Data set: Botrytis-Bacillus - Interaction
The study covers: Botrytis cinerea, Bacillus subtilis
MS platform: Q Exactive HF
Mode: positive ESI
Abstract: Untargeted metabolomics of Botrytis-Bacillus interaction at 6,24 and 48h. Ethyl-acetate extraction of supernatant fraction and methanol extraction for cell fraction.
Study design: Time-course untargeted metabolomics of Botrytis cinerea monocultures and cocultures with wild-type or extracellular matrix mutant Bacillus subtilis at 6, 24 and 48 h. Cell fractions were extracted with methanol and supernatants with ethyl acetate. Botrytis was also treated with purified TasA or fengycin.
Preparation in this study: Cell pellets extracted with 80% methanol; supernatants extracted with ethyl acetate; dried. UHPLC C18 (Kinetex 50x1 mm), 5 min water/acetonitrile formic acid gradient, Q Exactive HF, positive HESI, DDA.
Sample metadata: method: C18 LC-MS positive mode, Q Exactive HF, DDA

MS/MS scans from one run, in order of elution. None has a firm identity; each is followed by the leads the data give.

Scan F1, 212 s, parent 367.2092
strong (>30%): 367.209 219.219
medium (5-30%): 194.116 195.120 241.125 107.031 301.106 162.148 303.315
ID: Tentative composition C18H32NaO6+. A better scan would help confirm this.

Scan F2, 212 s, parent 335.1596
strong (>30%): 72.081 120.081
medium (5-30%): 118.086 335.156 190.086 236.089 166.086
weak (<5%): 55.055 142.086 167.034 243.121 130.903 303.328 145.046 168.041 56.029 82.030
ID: Tentative composition C17H23N2O5+. Confidence 0.66.
Fragment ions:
- 55.055 = C4H7+
- 72.081 = C4H10N+
- 118.086 = C5H12NO2+
- 120.081 = C8H10N+
- 166.086 = C9H12NO2+
- 190.086 = C11H12NO2+

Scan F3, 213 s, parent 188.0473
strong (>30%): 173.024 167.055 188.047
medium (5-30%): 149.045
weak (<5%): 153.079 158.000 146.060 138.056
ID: Likely siloxane background ion. Confidence 0.95.

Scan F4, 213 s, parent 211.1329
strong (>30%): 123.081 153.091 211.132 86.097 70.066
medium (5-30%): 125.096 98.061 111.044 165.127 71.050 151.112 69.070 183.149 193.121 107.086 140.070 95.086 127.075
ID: Mass differences fit CH2O2 to 165.127, C2H4O2 to 151.112. Small ions: 165.127 C11H17O+, 151.112 C10H15O+, 125.096 C8H13O+, 123.081 C8H11O+, 111.044 C6H7O2+, 107.086 C8H11+, 86.097 C5H12N+, 71.050 C4H7O+, 69.070 C5H9+. Often a marker: 86.097 (leucine or isoleucine immonium); isomers are possible.

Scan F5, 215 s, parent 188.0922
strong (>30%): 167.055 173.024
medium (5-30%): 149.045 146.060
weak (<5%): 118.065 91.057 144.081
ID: Likely siloxane background ion. Confidence 0.95.

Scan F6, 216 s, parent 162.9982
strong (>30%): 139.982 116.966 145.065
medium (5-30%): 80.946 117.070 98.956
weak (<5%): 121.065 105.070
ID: Likely inorganic or metal-containing ion. Confidence 0.80.

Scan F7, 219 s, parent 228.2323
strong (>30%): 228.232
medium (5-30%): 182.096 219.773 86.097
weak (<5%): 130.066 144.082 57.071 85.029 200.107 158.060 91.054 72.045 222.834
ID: Ion formula C14H30NO+; adduct and structure open. A better scan would help confirm this.

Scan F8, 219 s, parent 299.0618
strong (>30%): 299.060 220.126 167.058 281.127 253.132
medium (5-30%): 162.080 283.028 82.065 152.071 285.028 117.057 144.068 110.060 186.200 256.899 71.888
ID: Small ions: 152.071 C8H10NO2+, 110.060 C6H8NO+, 82.065 C5H8N+.

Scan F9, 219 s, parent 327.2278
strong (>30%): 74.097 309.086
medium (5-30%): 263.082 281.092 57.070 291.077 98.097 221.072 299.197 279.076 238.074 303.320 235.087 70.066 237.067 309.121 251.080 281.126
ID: Mass differences fit C2H4 to 299.197. Small ions: 98.097 C6H12N+, 74.097 C4H12N+, 70.066 C4H8N+.

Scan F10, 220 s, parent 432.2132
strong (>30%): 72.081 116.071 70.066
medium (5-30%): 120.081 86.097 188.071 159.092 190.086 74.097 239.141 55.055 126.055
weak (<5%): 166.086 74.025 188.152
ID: Tentative composition C22H30N3O6+. Confidence 0.51.
Fragment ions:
- 55.055 = C4H7+
- 70.066 = C4H8N+
- 72.081 = C4H10N+
- 74.025 = C2H4NO2+
- 74.097 = C4H12N+
- 86.097 = C5H12N+
- 116.071 = C5H10NO2+
- 120.081 = C8H10N+
- 126.055 = C6H8NO2+
- 159.092 = C10H11N2+
- 166.086 = C9H12NO2+
- 188.071 = C11H10NO2+
- 190.086 = C11H12NO2+

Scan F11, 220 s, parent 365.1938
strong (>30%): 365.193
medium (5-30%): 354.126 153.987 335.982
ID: Tentative composition C18H30NaO6+. Another ion of the same compound would help confirm this.

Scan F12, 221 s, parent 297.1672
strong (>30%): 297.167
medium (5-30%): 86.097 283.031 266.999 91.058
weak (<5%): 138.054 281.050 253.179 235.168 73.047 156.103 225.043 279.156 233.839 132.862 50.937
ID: Mass differences fit CO2 to 253.179. Small ions: 86.097 C5H12N+. Often a marker: 86.097 (leucine or isoleucine immonium); isomers are possible.

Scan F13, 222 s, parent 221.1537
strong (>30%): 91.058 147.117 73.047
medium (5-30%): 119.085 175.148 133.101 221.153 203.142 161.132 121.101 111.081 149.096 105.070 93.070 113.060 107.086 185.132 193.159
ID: Ion formula C14H21O2+; adduct and structure open. Confidence 1.00.
Fragment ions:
- 93.070 = C7H9+
- 105.070 = C8H9+
- 107.086 = C8H11+
- 111.081 = C7H11O+
- 113.060 = C6H9O2+
- 119.085 = C9H11+
- 121.101 = C9H13+
- 133.101 = C10H13+ (loss of C4H8O2)
- 147.117 = C11H15+ (loss of C3H6O2)
- 149.096 = C10H13O+ (loss of C4H8O)
- 161.132 = C12H17+ (loss of C2H4O2)
- 175.148 = C13H19+ (loss of CH2O2)
- 185.132 = C14H17+ (loss of 2 H2O)
- 193.159 = C13H21O+ (loss of CO)
- 221.153 = C14H21O2+ (precursor)

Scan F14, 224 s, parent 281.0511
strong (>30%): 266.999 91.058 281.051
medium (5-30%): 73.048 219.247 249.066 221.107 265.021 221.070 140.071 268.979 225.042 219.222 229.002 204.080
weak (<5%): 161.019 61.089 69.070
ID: Likely siloxane background ion. Confidence 0.95.

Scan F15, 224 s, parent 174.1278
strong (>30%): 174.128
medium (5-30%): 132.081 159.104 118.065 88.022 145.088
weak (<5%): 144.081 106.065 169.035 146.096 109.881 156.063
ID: Likely 2,2,4-Trimethyl-1,2-dihydroquinoline, CC1=CC(C)(C)Nc2ccccc21 (C12H15N, [M+H]+). Class: Quinolines and derivatives. Confidence 0.84.
Chance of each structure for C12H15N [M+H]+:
- 2,2,4-Trimethyl-1,2-dihydroquinoline, CC1=CC(C)(C)Nc2ccccc21: 0.84
- something else: 0.16
Fragment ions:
- 106.065 = C7H8N+ (loss of C5H8)
- 118.065 = C8H8N+ (loss of C4H8)
- 132.081 = C9H10N+ (loss of C3H6)
- 144.081 = C10H10N+ (loss of C2H6)
- 145.088 = C10H11N+•
- 146.096 = C10H12N+ (loss of C2H4)
- 159.104 = C11H13N+•
- 174.128 = C12H16N+ (precursor)
